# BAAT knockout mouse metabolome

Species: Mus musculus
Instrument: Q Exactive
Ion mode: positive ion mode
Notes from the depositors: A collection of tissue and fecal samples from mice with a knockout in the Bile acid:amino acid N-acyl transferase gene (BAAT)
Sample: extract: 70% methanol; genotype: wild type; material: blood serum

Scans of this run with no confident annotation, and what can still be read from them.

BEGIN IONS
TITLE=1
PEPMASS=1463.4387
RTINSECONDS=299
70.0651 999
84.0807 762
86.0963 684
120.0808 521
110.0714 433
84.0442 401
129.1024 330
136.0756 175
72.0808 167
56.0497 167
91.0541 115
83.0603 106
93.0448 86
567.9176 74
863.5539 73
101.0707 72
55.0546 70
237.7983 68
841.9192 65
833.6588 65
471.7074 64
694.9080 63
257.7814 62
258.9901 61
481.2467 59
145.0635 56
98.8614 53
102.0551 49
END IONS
Low-mass fragments fit 110.0714 C5H8N3+, 86.0963 C5H12N+, 84.0807 C5H10N+, 84.0442 C4H6NO+, 70.0651 C4H8N+.

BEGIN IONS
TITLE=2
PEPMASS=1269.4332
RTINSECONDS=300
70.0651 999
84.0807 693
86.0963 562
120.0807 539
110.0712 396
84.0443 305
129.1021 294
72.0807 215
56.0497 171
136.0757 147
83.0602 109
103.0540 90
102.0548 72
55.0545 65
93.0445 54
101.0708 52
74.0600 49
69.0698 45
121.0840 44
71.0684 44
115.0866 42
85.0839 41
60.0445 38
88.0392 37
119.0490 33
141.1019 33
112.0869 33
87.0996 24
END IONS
Low-mass fragments fit 110.0712 C5H8N3+, 86.0963 C5H12N+, 84.0807 C5H10N+, 84.0443 C4H6NO+, 70.0651 C4H8N+.

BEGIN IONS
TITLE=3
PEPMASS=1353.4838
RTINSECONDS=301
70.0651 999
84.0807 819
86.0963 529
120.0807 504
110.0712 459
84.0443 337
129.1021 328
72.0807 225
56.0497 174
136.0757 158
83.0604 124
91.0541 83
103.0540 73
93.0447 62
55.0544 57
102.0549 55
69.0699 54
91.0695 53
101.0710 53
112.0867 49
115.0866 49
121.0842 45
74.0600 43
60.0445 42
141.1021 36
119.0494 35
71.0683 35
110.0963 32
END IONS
Low-mass fragments fit 110.0712 C5H8N3+, 86.0963 C5H12N+, 84.0807 C5H10N+, 84.0443 C4H6NO+, 70.0651 C4H8N+.

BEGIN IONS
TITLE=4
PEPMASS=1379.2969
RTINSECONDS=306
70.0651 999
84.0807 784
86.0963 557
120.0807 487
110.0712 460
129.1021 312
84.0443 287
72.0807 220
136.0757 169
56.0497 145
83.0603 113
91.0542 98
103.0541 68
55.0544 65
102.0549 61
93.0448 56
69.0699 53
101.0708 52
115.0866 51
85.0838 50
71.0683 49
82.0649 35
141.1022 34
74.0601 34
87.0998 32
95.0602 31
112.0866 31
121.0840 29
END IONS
Low-mass fragments fit 129.1021 C6H13N2O+, 110.0712 C5H8N3+, 86.0963 C5H12N+, 84.0807 C5H10N+, 70.0651 C4H8N+.

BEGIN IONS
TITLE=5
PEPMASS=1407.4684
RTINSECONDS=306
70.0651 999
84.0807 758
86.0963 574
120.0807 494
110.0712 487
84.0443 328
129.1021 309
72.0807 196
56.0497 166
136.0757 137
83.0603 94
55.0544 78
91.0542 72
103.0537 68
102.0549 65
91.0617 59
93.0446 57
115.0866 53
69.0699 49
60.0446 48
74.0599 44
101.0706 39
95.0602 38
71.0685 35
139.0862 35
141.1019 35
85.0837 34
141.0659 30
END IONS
Low-mass fragments fit 110.0712 C5H8N3+, 86.0963 C5H12N+, 84.0807 C5H10N+, 84.0443 C4H6NO+, 70.0651 C4H8N+.

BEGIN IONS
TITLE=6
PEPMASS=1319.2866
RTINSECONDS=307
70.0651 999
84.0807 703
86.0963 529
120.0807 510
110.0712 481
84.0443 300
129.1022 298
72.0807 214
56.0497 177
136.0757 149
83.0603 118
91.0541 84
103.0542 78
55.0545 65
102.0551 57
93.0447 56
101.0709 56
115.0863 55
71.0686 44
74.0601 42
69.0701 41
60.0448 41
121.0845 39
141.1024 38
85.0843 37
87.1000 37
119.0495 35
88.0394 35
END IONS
Low-mass fragments fit 110.0712 C5H8N3+, 86.0963 C5H12N+, 84.0807 C5H10N+, 84.0443 C4H6NO+, 70.0651 C4H8N+.

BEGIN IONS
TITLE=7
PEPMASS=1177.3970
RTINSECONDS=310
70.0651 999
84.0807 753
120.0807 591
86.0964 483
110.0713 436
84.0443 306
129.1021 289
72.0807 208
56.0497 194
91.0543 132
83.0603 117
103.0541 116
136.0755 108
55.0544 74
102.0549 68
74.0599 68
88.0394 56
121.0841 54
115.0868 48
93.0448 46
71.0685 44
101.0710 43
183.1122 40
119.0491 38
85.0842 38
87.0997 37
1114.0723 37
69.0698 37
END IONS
Low-mass fragments fit 110.0713 C5H8N3+, 86.0964 C5H12N+, 84.0807 C5H10N+, 84.0443 C4H6NO+, 70.0651 C4H8N+.

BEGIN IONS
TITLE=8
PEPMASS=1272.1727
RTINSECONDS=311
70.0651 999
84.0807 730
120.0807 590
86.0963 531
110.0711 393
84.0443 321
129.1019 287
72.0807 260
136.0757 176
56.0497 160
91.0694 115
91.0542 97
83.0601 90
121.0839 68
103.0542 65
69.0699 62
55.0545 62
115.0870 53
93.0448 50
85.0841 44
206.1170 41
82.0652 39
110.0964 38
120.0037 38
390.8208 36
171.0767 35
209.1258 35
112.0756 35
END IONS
Low-mass fragments fit 110.0711 C5H8N3+, 86.0963 C5H12N+, 84.0807 C5H10N+, 84.0443 C4H6NO+, 70.0651 C4H8N+.

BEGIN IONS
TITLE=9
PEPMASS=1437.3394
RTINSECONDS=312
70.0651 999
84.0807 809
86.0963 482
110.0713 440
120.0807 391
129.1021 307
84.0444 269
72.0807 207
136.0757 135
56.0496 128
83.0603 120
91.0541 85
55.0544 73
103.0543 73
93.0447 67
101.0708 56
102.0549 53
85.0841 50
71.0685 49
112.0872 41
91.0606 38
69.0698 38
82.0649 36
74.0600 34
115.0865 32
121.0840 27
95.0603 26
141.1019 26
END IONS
Low-mass fragments fit 129.1021 C6H13N2O+, 110.0713 C5H8N3+, 86.0963 C5H12N+, 84.0807 C5H10N+, 70.0651 C4H8N+.

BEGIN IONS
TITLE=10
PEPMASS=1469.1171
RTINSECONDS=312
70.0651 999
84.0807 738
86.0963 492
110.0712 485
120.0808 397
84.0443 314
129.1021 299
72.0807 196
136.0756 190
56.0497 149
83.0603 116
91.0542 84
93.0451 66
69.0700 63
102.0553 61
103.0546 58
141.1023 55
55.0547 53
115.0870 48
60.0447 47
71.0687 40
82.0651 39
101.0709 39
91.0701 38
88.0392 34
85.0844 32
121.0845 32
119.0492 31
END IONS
Low-mass fragments fit 110.0712 C5H8N3+, 86.0963 C5H12N+, 84.0807 C5H10N+, 84.0443 C4H6NO+, 70.0651 C4H8N+.

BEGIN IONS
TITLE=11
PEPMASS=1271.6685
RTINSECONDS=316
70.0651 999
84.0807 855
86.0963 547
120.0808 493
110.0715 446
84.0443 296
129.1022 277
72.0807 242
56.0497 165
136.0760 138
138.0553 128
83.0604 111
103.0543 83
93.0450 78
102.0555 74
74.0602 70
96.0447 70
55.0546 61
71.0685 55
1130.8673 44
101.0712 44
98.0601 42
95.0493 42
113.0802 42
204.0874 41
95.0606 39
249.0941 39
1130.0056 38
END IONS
Low-mass fragments fit 110.0715 C5H8N3+, 86.0963 C5H12N+, 84.0807 C5H10N+, 84.0443 C4H6NO+, 70.0651 C4H8N+.

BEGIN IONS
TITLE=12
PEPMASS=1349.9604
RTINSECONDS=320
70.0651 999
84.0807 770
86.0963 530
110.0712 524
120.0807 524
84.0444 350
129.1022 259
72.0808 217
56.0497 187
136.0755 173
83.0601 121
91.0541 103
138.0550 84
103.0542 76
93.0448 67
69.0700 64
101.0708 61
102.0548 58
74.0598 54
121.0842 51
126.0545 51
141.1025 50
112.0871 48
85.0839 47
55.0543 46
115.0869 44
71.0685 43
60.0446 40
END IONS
Low-mass fragments fit 110.0712 C5H8N3+, 86.0963 C5H12N+, 84.0807 C5H10N+, 84.0444 C4H6NO+, 70.0651 C4H8N+.

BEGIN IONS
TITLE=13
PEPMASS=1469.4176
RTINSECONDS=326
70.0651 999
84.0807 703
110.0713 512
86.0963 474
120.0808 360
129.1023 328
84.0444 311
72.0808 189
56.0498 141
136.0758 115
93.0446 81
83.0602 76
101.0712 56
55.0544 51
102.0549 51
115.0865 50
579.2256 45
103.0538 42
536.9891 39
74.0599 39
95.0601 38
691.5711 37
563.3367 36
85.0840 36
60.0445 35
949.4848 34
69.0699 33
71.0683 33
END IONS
Low-mass fragments fit 129.1023 C6H13N2O+, 110.0713 C5H8N3+, 86.0963 C5H12N+, 84.0807 C5H10N+, 70.0651 C4H8N+.

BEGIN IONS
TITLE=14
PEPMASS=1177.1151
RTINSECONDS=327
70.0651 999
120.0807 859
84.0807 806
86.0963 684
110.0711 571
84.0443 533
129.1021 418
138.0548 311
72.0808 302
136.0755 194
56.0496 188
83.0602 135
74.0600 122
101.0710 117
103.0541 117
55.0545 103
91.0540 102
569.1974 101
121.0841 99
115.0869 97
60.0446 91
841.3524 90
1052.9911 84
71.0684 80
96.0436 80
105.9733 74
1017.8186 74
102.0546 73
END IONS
Low-mass fragments fit 110.0711 C5H8N3+, 86.0963 C5H12N+, 84.0807 C5H10N+, 84.0443 C4H6NO+, 70.0651 C4H8N+.

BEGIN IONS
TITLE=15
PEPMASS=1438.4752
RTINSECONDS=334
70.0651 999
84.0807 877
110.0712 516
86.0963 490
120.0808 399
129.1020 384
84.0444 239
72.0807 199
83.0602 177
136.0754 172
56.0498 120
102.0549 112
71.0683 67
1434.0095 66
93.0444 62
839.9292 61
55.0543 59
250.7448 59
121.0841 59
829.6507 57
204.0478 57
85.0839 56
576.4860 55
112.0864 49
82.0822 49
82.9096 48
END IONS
Low-mass fragments fit 129.1020 C6H13N2O+, 110.0712 C5H8N3+, 86.0963 C5H12N+, 84.0807 C5H10N+, 70.0651 C4H8N+.

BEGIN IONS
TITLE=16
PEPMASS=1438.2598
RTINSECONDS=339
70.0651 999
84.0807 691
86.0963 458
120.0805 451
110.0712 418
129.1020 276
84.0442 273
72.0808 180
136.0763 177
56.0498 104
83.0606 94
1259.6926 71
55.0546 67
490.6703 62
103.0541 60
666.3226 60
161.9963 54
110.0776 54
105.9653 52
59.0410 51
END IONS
Low-mass fragments fit 129.1020 C6H13N2O+, 110.0712 C5H8N3+, 86.0963 C5H12N+, 84.0807 C5H10N+, 70.0651 C4H8N+.

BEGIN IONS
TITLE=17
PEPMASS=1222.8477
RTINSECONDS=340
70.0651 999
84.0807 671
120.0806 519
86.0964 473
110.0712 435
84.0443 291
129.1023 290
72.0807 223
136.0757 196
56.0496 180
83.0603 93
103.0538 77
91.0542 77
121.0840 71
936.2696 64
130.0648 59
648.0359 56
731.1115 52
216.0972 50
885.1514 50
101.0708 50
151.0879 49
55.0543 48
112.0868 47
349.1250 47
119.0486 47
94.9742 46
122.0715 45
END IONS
Low-mass fragments fit 110.0712 C5H8N3+, 86.0964 C5H12N+, 84.0807 C5H10N+, 84.0443 C4H6NO+, 70.0651 C4H8N+.

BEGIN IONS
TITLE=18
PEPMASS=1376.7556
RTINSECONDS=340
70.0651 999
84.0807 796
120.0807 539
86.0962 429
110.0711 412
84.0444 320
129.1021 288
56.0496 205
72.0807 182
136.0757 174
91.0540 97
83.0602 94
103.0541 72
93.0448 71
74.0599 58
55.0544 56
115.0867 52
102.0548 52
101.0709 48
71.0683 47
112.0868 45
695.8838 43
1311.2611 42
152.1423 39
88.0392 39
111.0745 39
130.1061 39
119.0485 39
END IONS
Low-mass fragments fit 110.0711 C5H8N3+, 86.0962 C5H12N+, 84.0807 C5H10N+, 84.0444 C4H6NO+, 70.0651 C4H8N+.

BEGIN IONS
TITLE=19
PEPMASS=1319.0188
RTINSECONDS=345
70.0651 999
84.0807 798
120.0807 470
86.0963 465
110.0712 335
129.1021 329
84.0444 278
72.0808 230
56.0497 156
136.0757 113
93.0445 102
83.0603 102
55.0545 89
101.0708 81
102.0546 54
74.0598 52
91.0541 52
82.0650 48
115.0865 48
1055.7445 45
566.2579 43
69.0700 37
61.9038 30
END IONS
Low-mass fragments fit 129.1021 C6H13N2O+, 110.0712 C5H8N3+, 86.0963 C5H12N+, 84.0807 C5H10N+, 70.0651 C4H8N+.
